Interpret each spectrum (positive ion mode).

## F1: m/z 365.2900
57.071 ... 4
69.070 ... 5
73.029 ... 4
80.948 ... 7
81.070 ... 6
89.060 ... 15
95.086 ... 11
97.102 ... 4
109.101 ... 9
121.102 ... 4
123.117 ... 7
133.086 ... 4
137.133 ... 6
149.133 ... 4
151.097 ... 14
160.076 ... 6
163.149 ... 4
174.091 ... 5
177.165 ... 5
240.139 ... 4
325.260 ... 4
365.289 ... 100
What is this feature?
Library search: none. Formula candidates: C19H41O6+, score 0.35. Low-mass fragments fit 163.149 C12H19+, 149.133 C11H17+, 137.133 C10H17+, 123.117 C9H15+, 121.102 C9H13+, 109.101 C8H13+, 97.102 C7H13+, 95.086 C7H11+, 89.060 C4H9O2+, 81.070 C6H9+, 73.029 C3H5O2+, 69.070 C5H9+, 57.071 C4H9+. Retention 326 s.

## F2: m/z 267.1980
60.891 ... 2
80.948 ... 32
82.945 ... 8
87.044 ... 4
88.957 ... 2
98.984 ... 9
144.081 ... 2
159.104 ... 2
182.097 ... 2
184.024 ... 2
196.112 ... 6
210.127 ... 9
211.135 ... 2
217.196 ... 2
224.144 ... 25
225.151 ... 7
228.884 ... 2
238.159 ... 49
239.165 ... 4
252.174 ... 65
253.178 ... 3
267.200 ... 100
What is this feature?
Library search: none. Formula: undetermined. Mass differences fit C3H6 to 225.151. Retention 327 s.

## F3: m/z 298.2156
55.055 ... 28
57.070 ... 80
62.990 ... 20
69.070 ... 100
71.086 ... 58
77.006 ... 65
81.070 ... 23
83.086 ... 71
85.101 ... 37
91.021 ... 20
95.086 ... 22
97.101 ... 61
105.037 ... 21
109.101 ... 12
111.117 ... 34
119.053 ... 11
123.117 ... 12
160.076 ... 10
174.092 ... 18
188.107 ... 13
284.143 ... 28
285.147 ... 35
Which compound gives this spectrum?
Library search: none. Formula candidates: C20H28NO+, score 0.15. Low-mass fragments fit 123.117 C9H15+, 111.117 C8H15+, 109.101 C8H13+, 97.101 C7H13+, 95.086 C7H11+, 85.101 C6H13+, 83.086 C6H11+, 81.070 C6H9+, 71.086 C5H11+, 69.070 C5H9+, 57.070 C4H9+, 55.055 C4H7+. Retention 317 s.

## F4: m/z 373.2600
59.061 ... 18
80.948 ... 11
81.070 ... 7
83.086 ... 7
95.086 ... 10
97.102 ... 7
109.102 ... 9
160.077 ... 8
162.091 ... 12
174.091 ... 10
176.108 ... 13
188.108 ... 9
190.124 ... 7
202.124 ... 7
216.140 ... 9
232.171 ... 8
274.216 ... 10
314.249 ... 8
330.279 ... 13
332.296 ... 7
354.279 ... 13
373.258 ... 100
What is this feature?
Best ion formula, uncertain: C20H37O6+. A better scan would help confirm this. Retention 317 s.

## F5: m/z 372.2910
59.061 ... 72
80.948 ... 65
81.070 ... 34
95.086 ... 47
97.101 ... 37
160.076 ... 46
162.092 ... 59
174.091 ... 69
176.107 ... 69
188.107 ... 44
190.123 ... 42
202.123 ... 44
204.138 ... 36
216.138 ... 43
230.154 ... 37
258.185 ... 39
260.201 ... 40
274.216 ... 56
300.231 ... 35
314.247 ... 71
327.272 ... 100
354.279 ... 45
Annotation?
Best ion formula, uncertain: C24H38NO2+. Retention 328 s.
Peak assignments: 354.279 C24H36NO+ loss of H2O; 314.247 C21H32NO+ loss of C3H6O; 300.231 C20H30NO+ loss of C4H8O; 274.216 C18H28NO+ loss of C6H10O; 260.201 C17H26NO+; 258.185 C17H24NO+; 230.154 C15H20NO+; 216.138 C14H18NO+; 204.138 C13H18NO+; 202.123 C13H16NO+; 190.123 C12H16NO+; 188.107 C12H14NO+; 176.107 C11H14NO+; 174.091 C11H12NO+; 162.092 C10H12NO+; 160.076 C10H10NO+; 97.101 C7H13+; 95.086 C7H11+; 81.070 C6H9+

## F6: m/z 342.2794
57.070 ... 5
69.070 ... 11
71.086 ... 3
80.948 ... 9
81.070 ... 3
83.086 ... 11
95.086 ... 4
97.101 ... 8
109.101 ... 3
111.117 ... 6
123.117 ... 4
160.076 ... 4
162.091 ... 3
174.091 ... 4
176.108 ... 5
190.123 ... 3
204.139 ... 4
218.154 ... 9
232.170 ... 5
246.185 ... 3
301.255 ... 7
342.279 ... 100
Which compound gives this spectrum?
Best ion formula, uncertain: C23H36NO+. Retention 327 s.
Peak assignments: 342.279 precursor; 246.185 C16H24NO+ loss of C7H12; 232.170 C15H22NO+; 218.154 C14H20NO+; 204.139 C13H18NO+; 190.123 C12H16NO+; 176.108 C11H14NO+; 174.091 C11H12NO+; 162.091 C10H12NO+; 160.076 C10H10NO+; 123.117 C9H15+; 111.117 C8H15+; 109.101 C8H13+; 97.101 C7H13+; 95.086 C7H11+; 83.086 C6H11+; 81.070 C6H9+; 71.086 C5H11+; 69.070 C5H9+; 57.070 C4H9+

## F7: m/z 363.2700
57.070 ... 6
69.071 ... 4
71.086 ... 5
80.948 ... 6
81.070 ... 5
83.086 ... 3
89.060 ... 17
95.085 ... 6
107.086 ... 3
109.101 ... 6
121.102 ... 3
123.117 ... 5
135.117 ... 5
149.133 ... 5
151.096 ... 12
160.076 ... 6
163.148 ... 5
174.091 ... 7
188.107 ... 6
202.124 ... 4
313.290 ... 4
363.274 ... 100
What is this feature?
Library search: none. Formula: undetermined. Low-mass fragments fit 163.148 C12H19+, 149.133 C11H17+, 135.117 C10H15+, 123.117 C9H15+, 121.102 C9H13+, 109.101 C8H13+, 107.086 C8H11+, 95.085 C7H11+, 89.060 C4H9O2+, 83.086 C6H11+, 81.070 C6H9+, 71.086 C5H11+, 69.071 C5H9+, 57.070 C4H9+. Retention 328 s.

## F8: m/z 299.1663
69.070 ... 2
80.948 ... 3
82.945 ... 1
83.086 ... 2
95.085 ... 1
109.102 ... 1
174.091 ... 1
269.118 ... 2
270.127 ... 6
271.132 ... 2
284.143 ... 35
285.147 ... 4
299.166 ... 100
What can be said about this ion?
Best ion formula, uncertain: C19H23O3+. Possibly formed in the source. Retention 322 s.
Peak assignments: 299.166 precursor; 284.143 C18H20O3+•; 270.127 C17H18O3+•; 269.118 C17H17O3+ loss of C2H6; 95.085 C7H11+; 83.086 C6H11+; 69.070 C5H9+

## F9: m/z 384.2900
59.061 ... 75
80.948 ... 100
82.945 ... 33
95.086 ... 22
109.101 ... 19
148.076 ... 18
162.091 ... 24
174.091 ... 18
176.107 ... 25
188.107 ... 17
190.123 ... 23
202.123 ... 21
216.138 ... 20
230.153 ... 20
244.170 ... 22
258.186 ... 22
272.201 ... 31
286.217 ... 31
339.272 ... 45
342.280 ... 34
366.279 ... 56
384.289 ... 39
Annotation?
Best ion formula, uncertain: C25H38NO2+. Retention 323 s.
Peak assignments: 384.289 precursor; 366.279 C25H36NO+ loss of H2O; 342.280 C23H36NO+ loss of C2H2O; 286.217 C19H28NO+ loss of C6H10O; 272.201 C18H26NO+; 258.186 C17H24NO+; 244.170 C16H22NO+; 230.153 C15H20NO+; 216.138 C14H18NO+; 202.123 C13H16NO+; 190.123 C12H16NO+; 188.107 C12H14NO+; 176.107 C11H14NO+; 174.091 C11H12NO+; 162.091 C10H12NO+; 148.076 C9H10NO+; 109.101 C8H13+; 95.086 C7H11+

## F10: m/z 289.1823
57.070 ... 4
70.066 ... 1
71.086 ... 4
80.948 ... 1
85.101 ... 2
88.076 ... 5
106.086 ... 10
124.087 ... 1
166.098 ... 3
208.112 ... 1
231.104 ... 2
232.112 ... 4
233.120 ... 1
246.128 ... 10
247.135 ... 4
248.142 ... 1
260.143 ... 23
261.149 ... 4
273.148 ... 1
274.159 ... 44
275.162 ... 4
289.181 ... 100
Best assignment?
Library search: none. Formula: undetermined. Low-mass fragments fit 88.076 C4H10NO+, 71.086 C5H11+, 57.070 C4H9+. Retention 325 s.

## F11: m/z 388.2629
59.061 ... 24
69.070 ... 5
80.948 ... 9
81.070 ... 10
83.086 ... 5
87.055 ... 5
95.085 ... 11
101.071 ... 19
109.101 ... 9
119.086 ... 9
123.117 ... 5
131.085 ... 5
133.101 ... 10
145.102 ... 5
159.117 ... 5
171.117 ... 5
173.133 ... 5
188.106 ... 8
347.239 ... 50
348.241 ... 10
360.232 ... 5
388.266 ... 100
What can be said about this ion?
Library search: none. Formula candidates: C19H38N3O3S+, score 0.16. Mass differences fit C2H4 to 360.232. Low-mass fragments fit 173.133 C13H17+, 171.117 C13H15+, 159.117 C12H15+, 145.102 C11H13+, 133.101 C10H13+, 131.085 C10H11+, 123.117 C9H15+, 119.086 C9H11+, 109.101 C8H13+, 101.071 C4H9N2O+, 95.085 C7H11+, 87.055 C3H7N2O+, 83.086 C6H11+, 81.070 C6H9+, 69.070 C5H9+, 59.061 C2H7N2+. Retention 319 s.

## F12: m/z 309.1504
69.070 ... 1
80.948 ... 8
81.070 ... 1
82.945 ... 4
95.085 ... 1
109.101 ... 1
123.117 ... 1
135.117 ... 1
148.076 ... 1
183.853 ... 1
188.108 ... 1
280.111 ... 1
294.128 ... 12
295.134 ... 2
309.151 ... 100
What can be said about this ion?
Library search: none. Formula: undetermined. Low-mass fragments fit 135.117 C10H15+, 123.117 C9H15+, 109.101 C8H13+, 95.085 C7H11+, 81.070 C6H9+, 69.070 C5H9+. Retention 319 s.

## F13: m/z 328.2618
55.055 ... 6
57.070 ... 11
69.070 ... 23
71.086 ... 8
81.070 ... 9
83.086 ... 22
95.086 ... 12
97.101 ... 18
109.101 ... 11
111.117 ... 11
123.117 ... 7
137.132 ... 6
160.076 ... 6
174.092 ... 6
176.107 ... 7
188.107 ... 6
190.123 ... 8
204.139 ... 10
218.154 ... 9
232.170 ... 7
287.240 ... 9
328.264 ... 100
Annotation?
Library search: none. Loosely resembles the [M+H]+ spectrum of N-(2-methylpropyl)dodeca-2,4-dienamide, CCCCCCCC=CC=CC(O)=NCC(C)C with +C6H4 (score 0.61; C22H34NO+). Formula candidates: C22H34NO+, score 0.44. Low-mass fragments fit 137.132 C10H17+, 123.117 C9H15+, 111.117 C8H15+, 109.101 C8H13+, 97.101 C7H13+, 95.086 C7H11+, 83.086 C6H11+, 81.070 C6H9+, 71.086 C5H11+, 69.070 C5H9+, 57.070 C4H9+, 55.055 C4H7+. Retention 317 s.

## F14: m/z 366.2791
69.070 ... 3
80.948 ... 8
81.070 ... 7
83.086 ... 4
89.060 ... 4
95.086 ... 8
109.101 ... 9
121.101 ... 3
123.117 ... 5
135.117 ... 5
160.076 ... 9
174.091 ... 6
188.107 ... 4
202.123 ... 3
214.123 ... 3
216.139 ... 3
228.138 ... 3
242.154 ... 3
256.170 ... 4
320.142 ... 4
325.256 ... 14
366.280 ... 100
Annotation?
Best ion formula, uncertain: C25H36NO+. Retention 323 s.
Peak assignments: 366.280 precursor; 256.170 C17H22NO+; 242.154 C16H20NO+; 228.138 C15H18NO+; 216.139 C14H18NO+; 214.123 C14H16NO+; 202.123 C13H16NO+; 188.107 C12H14NO+; 174.091 C11H12NO+; 160.076 C10H10NO+; 135.117 C10H15+; 123.117 C9H15+; 121.101 C9H13+; 109.101 C8H13+; 95.086 C7H11+; 83.086 C6H11+; 81.070 C6H9+; 69.070 C5H9+

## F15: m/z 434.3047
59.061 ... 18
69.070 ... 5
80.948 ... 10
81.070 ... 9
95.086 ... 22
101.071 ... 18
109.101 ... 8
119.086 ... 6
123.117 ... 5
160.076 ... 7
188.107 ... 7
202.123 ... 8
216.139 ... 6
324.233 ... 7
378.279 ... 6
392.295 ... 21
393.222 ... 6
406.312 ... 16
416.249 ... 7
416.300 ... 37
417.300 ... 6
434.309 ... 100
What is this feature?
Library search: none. Formula: undetermined. Mass differences fit CO to 406.312, C2H2O to 392.295. Low-mass fragments fit 123.117 C9H15+, 119.086 C9H11+, 109.101 C8H13+, 101.071 C4H9N2O+, 95.086 C7H11+, 81.070 C6H9+, 69.070 C5H9+, 59.061 C2H7N2+. Retention 318 s.

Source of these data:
Source given for the study: environmental samples
Acquired on: Q Exactive
Preparation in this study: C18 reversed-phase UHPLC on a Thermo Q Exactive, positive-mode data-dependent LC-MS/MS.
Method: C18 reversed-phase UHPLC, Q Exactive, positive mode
Title: EMP 500 Metabolomics
Accession: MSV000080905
